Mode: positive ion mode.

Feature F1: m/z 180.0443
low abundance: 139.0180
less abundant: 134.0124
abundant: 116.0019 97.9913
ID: Likely calcium adduct ion: CaC6H10N3O+. It comes off at 515 s.

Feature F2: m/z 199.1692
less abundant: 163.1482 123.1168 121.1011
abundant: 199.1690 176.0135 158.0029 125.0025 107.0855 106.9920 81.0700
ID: The ion is C12H23O2+. It comes off at 523 s.

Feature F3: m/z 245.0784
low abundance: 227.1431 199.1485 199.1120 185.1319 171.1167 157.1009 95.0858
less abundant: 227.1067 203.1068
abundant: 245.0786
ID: The ion is C12H14NaO4+. A better scan would help confirm this. It comes off at 537 s.

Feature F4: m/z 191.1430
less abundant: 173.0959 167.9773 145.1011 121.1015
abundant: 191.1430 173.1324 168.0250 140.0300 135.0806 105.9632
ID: Best ion formula, uncertain: C13H19O+. It comes off at 520 s.
Peaks: 121.1015: C9H13+ (loss of C4H6O); 135.0806: C9H11O+ (loss of C4H8); 145.1011: C11H13+ (loss of C2H6O); 173.1324: C13H17+ (loss of H2O); 191.1430: precursor

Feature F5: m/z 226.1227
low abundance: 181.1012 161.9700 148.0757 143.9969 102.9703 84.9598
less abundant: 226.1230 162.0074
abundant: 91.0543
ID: Best ion formula, uncertain: C15H16NO+. It comes off at 544 s.
Peaks: 91.0543: C7H7+; 148.0757: C9H10NO+ (loss of C6H6); 181.1012: C14H13+ (loss of CH3NO); 226.1230: precursor

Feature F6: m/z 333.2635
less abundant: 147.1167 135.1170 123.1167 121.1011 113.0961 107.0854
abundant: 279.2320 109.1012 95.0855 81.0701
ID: C18H37O5+; most likely C18H36O5 as [M+H]+. No structure assigned. Likely class: Fatty Acyls. It comes off at 537 s.
Candidates for C18H36O5 [M+H]+, with the chance of each: 0.09 9,11,12-trihydroxyoctadecanoic acid, CCCCCCC(O)C(O)CC(O)CCCCCCCC(=O)O; 0.06 10,11,12-trihydroxyoctadecanoic acid, CCCCCCC(O)C(O)C(O)CCCCCCCCC(=O)O; 0.05 9,10,12-trihydroxyoctadecanoic acid, CCCCCCC(O)CC(O)C(O)CCCCCCCC(=O)O; 0.80 none of these
Peaks: 81.0701: C6H9+; 95.0855: C7H11+; 107.0854: C8H11+; 109.1012: C8H13+; 113.0961: C7H13O+; 121.1011: C9H13+; 123.1167: C9H15+; 135.1170: C10H15+; 147.1167: C11H15+; 279.2320: C18H31O2+ (loss of 3 H2O)

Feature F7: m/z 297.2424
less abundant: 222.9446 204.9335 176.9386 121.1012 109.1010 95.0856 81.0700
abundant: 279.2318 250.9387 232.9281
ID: The ion is C18H33O3+. Some main peaks are unassigned, so the spectrum may be mixed. It comes off at 537 s.

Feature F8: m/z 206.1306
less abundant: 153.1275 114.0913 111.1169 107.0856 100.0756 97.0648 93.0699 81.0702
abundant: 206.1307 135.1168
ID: Best ion formula, uncertain: C10H21ClNO+. It comes off at 516 s.
Peaks: 81.0702: C6H9+; 93.0699: C7H9+; 97.0648: C6H9O+; 100.0756: C5H10NO+; 107.0856: C8H11+ (loss of C2H10ClNO); 111.1169: C8H15+ (loss of C2H6ClNO); 114.0913: C6H12NO+ (loss of C4H9Cl); 206.1307: precursor

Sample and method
Source given for the study: environmental samples
MS platform: Q Exactive
Material: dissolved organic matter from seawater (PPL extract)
Extract: solid phase extraction (PPL), methanol
Method: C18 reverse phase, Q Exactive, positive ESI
Project: Lab ETNP 2017 and 2018
Tags: DOM, marine metabolomes
Accession: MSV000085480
